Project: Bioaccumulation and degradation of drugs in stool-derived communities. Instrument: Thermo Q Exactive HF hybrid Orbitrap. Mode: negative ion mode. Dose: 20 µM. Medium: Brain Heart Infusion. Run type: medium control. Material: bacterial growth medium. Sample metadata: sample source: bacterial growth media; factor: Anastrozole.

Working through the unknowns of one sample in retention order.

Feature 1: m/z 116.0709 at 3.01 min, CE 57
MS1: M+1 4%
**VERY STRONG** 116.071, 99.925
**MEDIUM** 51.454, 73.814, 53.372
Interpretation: Tentative composition C5H10NO2-. A better scan would help confirm this.

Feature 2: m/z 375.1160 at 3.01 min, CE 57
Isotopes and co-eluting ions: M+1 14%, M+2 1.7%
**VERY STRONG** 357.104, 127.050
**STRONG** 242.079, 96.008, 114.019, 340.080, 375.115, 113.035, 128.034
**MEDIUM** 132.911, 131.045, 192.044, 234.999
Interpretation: Likely Asp-Glu-Asn, NC(=O)CC(NC(=O)C(CCC(=O)O)NC(=O)C(N)CC(=O)O)C(=O)O or a close isomer (C13H20N4O9, [M-H]-). Likely class: Polypeptides.
Structure candidates for C13H20N4O9 [M-H]-, most likely first: Asp-Glu-Asn, NC(=O)CC(NC(=O)C(CCC(=O)O)NC(=O)C(N)CC(=O)O)C(=O)O: 0.72 | other: 0.28
Assigned peaks: 96.008 C4H2NO2- | 113.035 C4H5N2O2- | 114.019 C4H4NO3- | 127.050 C5H7N2O2- | 128.034 C5H6NO3- | 131.045 C4H7N2O3- | 357.104 C13H17N4O8- (H2O lost) | 375.115 precursor

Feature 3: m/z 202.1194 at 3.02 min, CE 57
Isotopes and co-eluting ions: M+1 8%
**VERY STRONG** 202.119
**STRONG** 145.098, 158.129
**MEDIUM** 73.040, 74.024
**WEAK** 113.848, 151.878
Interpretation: Likely GK dipeptide, NCCCCC(NC(=O)CN)C(=O)O or a close isomer (C8H17N3O3, [M-H]-). Likely class: Carboxylic acids and derivatives.
Structure candidates for C8H17N3O3 [M-H]-, most likely first: GK dipeptide, NCCCCC(NC(=O)CN)C(=O)O: 0.72 | N(6)-glycyl-lysine, NCC(=O)NCCCCC(N)C(=O)O: 0.03 | other: 0.25
Assigned peaks: 73.040 C2H5N2O- | 74.024 C2H4NO2- | 145.098 C6H13N2O2- (C2H3NO lost) | 158.129 C7H16N3O- (CO2 lost) | 202.119 precursor

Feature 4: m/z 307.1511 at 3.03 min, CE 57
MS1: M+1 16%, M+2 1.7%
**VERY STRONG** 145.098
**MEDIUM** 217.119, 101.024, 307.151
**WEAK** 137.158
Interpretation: Likely fructosyl-lysine, NC(CCCCNCC(=O)C(O)C(O)C(O)CO)C(=O)O (C12H24N2O7, [M-H]-). Likely class: Carboxylic acids and derivatives.
Structure candidates for C12H24N2O7 [M-H]-, most likely first: fructosyl-lysine, NC(CCCCNCC(=O)C(O)C(O)C(O)CO)C(=O)O: 0.85 | other: 0.15
Assigned peaks: 101.024 C4H5O3- | 145.098 C6H13N2O2- (piece *NCCCCC(N)C(=O)O) | 217.119 C9H17N2O4- (piece *C(O)C(=O)CNCCCCC(N)C(=O)O) | 307.151 precursor

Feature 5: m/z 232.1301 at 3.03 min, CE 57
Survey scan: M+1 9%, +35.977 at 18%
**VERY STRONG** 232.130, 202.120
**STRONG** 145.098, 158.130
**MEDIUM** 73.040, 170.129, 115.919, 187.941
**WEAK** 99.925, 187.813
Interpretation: Tentatively Seryl-lysine, NCCCCC(NC(=O)C(N)CO)C(=O)O or a related isomer (C9H19N3O4, [M-H]-). Likely class: Carboxylic acids and derivatives.
Structure candidates for C9H19N3O4 [M-H]-, most likely first: Seryl-lysine, NCCCCC(NC(=O)C(N)CO)C(=O)O: 0.69 | other: 0.31
Assigned peaks: 73.040 C2H5N2O- | 145.098 C6H13N2O2- (C3H5NO2 lost) | 158.130 C7H16N3O- (C2H2O3 lost) | 170.129 C8H16N3O- (CH2O3 lost) | 202.120 C8H16N3O3- (CH2O lost) | 232.130 precursor

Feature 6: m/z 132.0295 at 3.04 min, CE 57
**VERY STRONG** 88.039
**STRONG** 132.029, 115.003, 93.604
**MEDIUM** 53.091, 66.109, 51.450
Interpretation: Best structure, with high confidence: Aspartic acid, NC(CC(=O)O)C(=O)O (C4H7NO4, [M-H]-).
Structure candidates for C4H7NO4 [M-H]-, most likely first: Aspartic acid, NC(CC(=O)O)C(=O)O: 0.97 | other: 0.03
Assigned peaks: 88.039 C3H6NO2- (CO2 lost) | 115.003 C4H3O4- (NH3 lost) | 132.029 precursor

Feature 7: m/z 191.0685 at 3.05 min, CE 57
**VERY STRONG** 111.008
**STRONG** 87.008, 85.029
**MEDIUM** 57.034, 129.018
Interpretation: Tentative composition C6H11N2O5-. The spectrum may be mixed.
Assigned peaks: 57.034 C3H5O- | 85.029 C4H5O2- | 87.008 C3H3O3- | 111.008 C5H3O3- (CH8N2O2 lost) | 129.018 C5H5O4- (CH6N2O lost)

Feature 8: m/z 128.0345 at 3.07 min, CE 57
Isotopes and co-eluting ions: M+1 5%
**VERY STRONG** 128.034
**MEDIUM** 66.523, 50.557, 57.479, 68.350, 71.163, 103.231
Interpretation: Tentative composition C5H6NO3-. A better scan would help confirm this.

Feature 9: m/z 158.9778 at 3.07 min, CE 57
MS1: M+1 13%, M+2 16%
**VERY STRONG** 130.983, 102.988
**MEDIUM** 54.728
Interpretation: Reads as magnesium adduct ion (MgC3H3O6-). A better scan would help confirm this.

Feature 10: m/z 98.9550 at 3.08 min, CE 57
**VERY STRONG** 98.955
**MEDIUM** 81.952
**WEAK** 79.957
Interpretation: Reads as inorganic or metal-containing ion. A better scan would help confirm this.

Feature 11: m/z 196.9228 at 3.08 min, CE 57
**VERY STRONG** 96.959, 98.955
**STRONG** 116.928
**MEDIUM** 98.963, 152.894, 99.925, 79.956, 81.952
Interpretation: Reads as inorganic or metal-containing ion.

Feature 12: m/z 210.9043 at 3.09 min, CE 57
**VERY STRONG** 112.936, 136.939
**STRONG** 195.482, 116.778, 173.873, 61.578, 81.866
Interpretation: Reads as inorganic or metal-containing ion. A better scan would help confirm this.

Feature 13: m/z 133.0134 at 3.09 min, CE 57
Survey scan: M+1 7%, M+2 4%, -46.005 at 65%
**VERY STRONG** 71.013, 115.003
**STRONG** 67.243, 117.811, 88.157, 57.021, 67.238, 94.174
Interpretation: Composition C4H5O5-; not identified further. Much of the strong signal is not assigned to this ion.

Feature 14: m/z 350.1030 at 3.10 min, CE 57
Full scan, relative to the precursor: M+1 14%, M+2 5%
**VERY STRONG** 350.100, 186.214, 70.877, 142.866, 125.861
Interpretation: Tentative composition C20H16NO5-. A better scan would help confirm this. Much of the strong signal is not assigned to this ion.

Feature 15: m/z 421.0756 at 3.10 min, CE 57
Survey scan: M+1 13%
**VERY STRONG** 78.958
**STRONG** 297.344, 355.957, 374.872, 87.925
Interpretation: Tentative composition C12H22O14P-. Much of the strong signal is not assigned to this ion.

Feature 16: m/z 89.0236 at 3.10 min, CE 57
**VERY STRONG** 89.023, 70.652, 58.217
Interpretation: Tentative composition C3H5O3-. Possibly formed in the source. Much of the strong signal is not assigned to this ion.

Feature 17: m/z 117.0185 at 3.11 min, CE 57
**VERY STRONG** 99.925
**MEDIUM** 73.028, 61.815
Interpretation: Composition C4H5O4-; not identified further. The spectrum may be mixed.

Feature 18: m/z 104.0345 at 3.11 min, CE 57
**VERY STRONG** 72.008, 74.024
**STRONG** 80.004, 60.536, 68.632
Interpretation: Composition C3H6NO3-; not identified further. A better scan would help confirm this.
Structure candidates for C3H7NO3 [M-H]-, most likely first: SERINE, NC(CO)C(=O)O: 0.19 | 2,3-dihydroxypropanamide, NC(=O)C(O)CO: 0.04 | other: 0.77
Assigned peaks: 72.008 C2H2NO2- (CH4O lost) | 74.024 C2H4NO2- (CH2O lost)

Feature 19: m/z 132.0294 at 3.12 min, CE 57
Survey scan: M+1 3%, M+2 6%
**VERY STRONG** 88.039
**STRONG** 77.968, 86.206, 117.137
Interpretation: Tentative composition C4H6NO4-. Much of the strong signal is not assigned to this ion.

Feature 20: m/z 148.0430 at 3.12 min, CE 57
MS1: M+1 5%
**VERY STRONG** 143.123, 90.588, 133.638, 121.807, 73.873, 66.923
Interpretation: Tentative composition C5H8NO4-. The selected precursor is its M+2 isotope peak.

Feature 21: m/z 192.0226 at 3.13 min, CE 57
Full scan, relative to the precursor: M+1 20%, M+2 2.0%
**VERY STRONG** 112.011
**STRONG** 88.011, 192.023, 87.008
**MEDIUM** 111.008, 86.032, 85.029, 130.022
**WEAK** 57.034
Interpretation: Composition C6H7O7-; not identified further. The selected precursor is its M+1 isotope peak.

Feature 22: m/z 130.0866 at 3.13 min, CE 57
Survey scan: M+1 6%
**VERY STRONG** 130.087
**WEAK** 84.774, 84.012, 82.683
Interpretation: Tentative composition C6H12NO2-. A better scan would help confirm this.

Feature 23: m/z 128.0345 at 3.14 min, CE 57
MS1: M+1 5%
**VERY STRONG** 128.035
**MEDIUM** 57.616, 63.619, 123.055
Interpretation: Tentative composition C5H6NO3-. A better scan would help confirm this.

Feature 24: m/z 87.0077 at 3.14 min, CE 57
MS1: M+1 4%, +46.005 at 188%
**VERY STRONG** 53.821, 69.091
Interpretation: Tentative composition C3H3O3-. Another ion of the same compound would help confirm this. Much of the strong signal is not assigned to this ion.

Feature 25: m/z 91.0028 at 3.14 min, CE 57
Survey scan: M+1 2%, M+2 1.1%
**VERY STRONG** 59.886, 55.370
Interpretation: Tentative composition C2H3O4-. Possibly formed in the source. Much of the strong signal is not assigned to this ion.

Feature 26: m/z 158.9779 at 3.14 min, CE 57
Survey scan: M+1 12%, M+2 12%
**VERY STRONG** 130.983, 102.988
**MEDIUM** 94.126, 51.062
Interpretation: Reads as magnesium adduct ion (MgC3H3O6-). A better scan would help confirm this.

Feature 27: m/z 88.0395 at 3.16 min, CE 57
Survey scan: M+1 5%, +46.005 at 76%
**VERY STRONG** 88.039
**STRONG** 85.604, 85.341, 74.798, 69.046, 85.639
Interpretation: Tentative composition C3H6NO2-. Possibly formed in the source. Much of the strong signal is not assigned to this ion.

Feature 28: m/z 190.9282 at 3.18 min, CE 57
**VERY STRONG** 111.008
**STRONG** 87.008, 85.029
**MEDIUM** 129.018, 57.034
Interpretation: Reads as inorganic or metal-containing ion. A better scan would help confirm this. The spectrum may be mixed.

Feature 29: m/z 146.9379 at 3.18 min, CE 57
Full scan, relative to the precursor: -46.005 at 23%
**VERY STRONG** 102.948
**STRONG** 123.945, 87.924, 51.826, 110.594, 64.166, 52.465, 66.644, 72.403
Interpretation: Reads as iron adduct ion (FeC2H3O4-).
